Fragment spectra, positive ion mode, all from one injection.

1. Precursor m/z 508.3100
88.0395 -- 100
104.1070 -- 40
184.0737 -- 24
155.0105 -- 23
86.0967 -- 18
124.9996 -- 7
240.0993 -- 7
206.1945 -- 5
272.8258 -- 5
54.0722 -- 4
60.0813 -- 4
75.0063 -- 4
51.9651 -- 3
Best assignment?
Small ions: 104.1070 C5H14NO+, 88.0395 C3H6NO2+, 86.0967 C5H12N+. Commonly read as 104.1070 (choline), though other structures fit. Tentative formulas, best first: C22H47NNaO10+ 0.32. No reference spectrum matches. Retention time: 434 s.

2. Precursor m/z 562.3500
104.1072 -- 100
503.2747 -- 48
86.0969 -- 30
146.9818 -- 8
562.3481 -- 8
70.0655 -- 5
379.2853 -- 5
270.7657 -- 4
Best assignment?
Tentatively the lipid LPC 18:0;O (C26H54NO8P, [M+Na]+). Retention time: 324 s.
Assigned peaks: 562.3481 = C26H54NNaO8P+ precursor; 503.2747 = C23H45NaO8P+ (C3H9N lost); 379.2853 = C23H39O4+ (C3H15NNaO4P lost); 146.9818 = C2H5NaO4P+; 104.1072 = C5H14NO+; 86.0969 = C5H12N+; 70.0655 = C4H8N+

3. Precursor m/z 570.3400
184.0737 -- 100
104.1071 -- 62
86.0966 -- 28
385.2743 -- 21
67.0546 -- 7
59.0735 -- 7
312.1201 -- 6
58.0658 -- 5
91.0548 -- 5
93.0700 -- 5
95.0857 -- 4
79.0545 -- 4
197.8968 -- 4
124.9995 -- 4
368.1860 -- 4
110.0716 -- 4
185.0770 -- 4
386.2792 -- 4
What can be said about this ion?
Small ions: 104.1071 C5H14NO+, 86.0966 C5H12N+, 67.0546 C5H7+, 58.0658 C3H8N+. Commonly read as 104.1071 (choline), though other structures fit. No formula scored well. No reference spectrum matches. Retention time: 351 s.

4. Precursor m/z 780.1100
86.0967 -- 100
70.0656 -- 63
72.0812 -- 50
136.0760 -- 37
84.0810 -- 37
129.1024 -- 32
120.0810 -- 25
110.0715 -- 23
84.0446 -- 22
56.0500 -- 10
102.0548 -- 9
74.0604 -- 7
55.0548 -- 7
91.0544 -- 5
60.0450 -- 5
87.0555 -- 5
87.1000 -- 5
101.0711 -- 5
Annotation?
Small ions: 136.0760 C8H10NO+, 129.1024 C6H13N2O+, 120.0810 C8H10N+, 110.0715 C5H8N3+, 102.0548 C4H8NO2+, 101.0711 C4H9N2O+, 91.0544 C7H7+, 87.0555 C3H7N2O+, 86.0967 C5H12N+, 84.0810 C5H10N+, 84.0446 C4H6NO+, 74.0604 C3H8NO+, 72.0812 C4H10N+, 70.0656 C4H8N+, 60.0450 C2H6NO+, 56.0500 C3H6N+, 55.0548 C4H7+. Commonly read as 136.0760 (tyrosine immonium), 120.0810 (phenylalanine immonium), 110.0715 (histidine immonium), though other structures fit. No formula scored well. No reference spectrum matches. Retention time: 290 s.

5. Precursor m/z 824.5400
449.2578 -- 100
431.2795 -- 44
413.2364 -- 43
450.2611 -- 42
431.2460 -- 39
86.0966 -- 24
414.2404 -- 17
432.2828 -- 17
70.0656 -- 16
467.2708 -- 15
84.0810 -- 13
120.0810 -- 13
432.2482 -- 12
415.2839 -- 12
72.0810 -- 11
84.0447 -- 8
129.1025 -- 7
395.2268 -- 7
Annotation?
Small ions: 129.1025 C6H13N2O+, 120.0810 C8H10N+, 86.0966 C5H12N+, 84.0810 C5H10N+, 84.0447 C4H6NO+, 72.0810 C4H10N+, 70.0656 C4H8N+. Commonly read as 86.0966 (leucine or isoleucine immonium), 70.0656 (proline immonium), though other structures fit. No formula scored well. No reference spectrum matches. Retention time: 340 s.

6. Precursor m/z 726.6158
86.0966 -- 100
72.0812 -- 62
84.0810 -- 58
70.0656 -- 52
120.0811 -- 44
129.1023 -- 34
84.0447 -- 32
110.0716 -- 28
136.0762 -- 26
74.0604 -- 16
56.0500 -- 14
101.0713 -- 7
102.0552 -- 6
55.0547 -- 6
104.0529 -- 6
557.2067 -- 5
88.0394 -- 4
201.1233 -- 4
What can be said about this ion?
Small ions: 136.0762 C8H10NO+, 129.1023 C6H13N2O+, 120.0811 C8H10N+, 110.0716 C5H8N3+, 102.0552 C4H8NO2+, 101.0713 C4H9N2O+, 86.0966 C5H12N+, 84.0810 C5H10N+, 84.0447 C4H6NO+, 74.0604 C3H8NO+, 72.0812 C4H10N+, 70.0656 C4H8N+, 56.0500 C3H6N+, 55.0547 C4H7+. Commonly read as 136.0762 (tyrosine immonium), 120.0811 (phenylalanine immonium), 110.0716 (histidine immonium), though other structures fit. No formula scored well. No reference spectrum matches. Retention time: 302 s.

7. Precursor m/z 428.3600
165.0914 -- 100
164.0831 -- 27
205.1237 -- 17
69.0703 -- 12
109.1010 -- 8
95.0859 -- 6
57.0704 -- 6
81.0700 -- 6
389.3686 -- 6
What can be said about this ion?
Small ions: 109.1010 C8H13+, 95.0859 C7H11+, 81.0700 C6H9+, 69.0703 C5H9+, 57.0704 C4H9+. No formula scored well. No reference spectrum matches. Retention time: 516 s.

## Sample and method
Organism: Mus musculus
MS platform: Q Exactive
Preparation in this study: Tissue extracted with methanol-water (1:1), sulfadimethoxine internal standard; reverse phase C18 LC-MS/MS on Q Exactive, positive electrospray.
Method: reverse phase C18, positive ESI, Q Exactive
Material: colon
Extract: methanol-water (1:1)
Dataset: ABX 3D Mouse Plates 1-16
Keywords: 3DMouse
